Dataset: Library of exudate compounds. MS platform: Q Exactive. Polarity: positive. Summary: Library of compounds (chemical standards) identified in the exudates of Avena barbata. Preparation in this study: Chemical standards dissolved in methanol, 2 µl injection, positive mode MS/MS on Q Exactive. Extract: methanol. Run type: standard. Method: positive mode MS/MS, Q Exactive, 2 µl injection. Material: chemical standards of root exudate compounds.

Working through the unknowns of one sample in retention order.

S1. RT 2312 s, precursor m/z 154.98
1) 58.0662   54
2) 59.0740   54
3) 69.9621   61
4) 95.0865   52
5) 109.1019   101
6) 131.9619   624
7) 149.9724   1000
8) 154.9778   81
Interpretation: Likely inorganic or metal-containing ion. Confidence 0.80.

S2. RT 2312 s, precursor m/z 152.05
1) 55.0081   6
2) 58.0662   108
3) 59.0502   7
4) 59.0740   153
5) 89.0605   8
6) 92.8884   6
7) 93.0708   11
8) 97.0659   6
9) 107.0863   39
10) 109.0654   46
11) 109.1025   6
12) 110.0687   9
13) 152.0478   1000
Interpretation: Small ions: 89.0605 C4H9O2+.

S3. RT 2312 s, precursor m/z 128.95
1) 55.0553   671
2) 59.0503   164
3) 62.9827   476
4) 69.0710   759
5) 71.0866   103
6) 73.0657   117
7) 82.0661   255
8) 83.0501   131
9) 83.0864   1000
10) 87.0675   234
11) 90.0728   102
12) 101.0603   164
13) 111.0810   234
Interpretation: Not annotated.

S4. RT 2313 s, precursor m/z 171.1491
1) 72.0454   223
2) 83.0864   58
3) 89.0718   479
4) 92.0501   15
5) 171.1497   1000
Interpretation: Small ions: 89.0718 C3H9N2O+, 83.0864 C6H11+, 72.0454 C3H6NO+.

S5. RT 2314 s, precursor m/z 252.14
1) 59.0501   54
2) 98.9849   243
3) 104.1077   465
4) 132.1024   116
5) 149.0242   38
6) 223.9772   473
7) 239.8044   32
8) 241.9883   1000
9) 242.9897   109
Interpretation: Small ions: 132.1024 C6H14NO2+, 104.1077 C5H14NO+, 59.0501 C3H7O+. Often a marker: 104.1077 (choline); isomers are possible.

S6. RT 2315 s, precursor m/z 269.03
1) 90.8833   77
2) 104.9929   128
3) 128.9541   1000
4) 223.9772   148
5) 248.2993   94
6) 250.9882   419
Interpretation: Likely inorganic or metal-containing ion. Confidence 0.80.

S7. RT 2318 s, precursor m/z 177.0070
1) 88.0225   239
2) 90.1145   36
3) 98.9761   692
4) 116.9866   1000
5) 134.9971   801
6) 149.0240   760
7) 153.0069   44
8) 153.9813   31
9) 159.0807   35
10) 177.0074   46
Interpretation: Likely calcium adduct ion: CaC4H9O5+. Confidence 0.90.

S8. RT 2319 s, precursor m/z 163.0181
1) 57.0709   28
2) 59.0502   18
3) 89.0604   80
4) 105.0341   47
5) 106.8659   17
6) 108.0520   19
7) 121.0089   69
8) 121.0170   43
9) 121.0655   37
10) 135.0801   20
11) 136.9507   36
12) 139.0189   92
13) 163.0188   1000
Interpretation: Unknown.

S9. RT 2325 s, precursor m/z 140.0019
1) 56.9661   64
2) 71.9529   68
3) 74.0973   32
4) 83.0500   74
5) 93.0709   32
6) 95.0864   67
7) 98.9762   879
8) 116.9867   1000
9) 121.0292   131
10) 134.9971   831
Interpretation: Likely inorganic or metal-containing ion. Confidence 0.80.

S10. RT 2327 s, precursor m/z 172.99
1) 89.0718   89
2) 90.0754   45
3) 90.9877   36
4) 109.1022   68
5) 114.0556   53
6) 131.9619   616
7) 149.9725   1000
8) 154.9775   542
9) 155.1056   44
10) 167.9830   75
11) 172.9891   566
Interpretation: Likely inorganic or metal-containing ion. Confidence 0.80.

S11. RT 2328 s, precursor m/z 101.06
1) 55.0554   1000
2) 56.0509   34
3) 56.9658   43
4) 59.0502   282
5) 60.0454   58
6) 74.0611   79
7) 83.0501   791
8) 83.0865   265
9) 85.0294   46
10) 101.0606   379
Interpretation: Small ions: 83.0501 C5H7O+, 60.0454 C2H6NO+.

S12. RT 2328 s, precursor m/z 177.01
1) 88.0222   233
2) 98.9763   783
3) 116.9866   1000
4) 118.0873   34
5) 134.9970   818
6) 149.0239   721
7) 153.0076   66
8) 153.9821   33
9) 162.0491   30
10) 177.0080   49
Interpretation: Likely calcium adduct ion: CaC7H7NO2+. Confidence 0.67.

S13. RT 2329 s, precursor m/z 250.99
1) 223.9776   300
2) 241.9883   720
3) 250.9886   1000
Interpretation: Likely inorganic or metal-containing ion. Confidence 0.80.

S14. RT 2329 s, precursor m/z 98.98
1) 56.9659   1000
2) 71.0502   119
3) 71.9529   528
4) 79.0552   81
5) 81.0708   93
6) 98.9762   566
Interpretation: Likely inorganic or metal-containing ion. Confidence 0.80.

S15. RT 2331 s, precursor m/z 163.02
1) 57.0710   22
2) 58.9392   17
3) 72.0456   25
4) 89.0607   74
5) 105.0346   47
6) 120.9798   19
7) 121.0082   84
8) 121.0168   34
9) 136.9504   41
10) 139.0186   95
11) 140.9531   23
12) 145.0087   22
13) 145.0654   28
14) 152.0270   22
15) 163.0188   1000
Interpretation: Unknown.

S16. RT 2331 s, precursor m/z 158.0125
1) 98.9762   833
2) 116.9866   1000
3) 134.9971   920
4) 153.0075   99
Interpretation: Likely calcium adduct ion: CaC4H8NO3+. Confidence 0.91.

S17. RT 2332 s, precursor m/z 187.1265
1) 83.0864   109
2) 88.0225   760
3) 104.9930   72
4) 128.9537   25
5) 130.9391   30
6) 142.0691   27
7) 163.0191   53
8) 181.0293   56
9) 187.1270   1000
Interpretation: Small ions: 83.0864 C6H11+.

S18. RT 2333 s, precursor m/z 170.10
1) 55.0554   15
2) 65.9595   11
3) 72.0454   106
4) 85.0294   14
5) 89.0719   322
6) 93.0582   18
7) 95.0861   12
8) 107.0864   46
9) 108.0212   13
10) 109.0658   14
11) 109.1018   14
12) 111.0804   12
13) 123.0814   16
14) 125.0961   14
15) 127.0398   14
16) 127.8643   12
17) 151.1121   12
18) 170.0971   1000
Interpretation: Small ions: 107.0864 C8H11+.

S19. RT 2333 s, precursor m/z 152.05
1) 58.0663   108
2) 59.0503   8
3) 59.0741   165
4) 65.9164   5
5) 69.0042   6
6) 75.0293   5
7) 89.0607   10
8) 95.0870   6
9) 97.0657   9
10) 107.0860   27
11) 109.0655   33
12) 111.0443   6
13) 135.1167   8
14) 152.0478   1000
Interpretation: Small ions: 89.0607 C4H9O2+.

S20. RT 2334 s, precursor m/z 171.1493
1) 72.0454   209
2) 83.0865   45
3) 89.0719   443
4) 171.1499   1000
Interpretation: Small ions: 89.0719 C3H9N2O+, 83.0865 C6H11+, 72.0454 C3H6NO+.

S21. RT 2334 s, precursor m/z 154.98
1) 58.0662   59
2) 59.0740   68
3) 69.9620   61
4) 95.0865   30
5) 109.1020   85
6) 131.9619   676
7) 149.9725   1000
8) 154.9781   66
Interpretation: Likely inorganic or metal-containing ion. Confidence 0.80.

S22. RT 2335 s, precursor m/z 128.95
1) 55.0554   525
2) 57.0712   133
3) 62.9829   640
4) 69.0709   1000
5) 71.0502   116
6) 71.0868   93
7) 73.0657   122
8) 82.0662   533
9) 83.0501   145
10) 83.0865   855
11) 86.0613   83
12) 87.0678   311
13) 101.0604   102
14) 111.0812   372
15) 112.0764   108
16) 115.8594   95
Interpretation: No annotation.

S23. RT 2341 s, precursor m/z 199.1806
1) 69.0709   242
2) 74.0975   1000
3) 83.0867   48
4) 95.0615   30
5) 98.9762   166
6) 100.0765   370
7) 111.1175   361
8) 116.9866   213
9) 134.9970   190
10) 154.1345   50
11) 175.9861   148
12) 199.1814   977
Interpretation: Small ions: 154.1345 C8H16N3+, 111.1175 C8H15+, 100.0765 C5H10NO+, 74.0975 C4H12N+, 69.0709 C5H9+.

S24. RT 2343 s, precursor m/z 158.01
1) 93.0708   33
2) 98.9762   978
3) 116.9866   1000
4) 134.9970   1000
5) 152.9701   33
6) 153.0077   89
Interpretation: Likely inorganic or metal-containing ion. Confidence 0.80.

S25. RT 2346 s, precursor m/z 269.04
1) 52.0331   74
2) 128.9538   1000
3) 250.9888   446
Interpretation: Likely inorganic or metal-containing ion. This scan alone may not settle the call. Confidence 0.78.
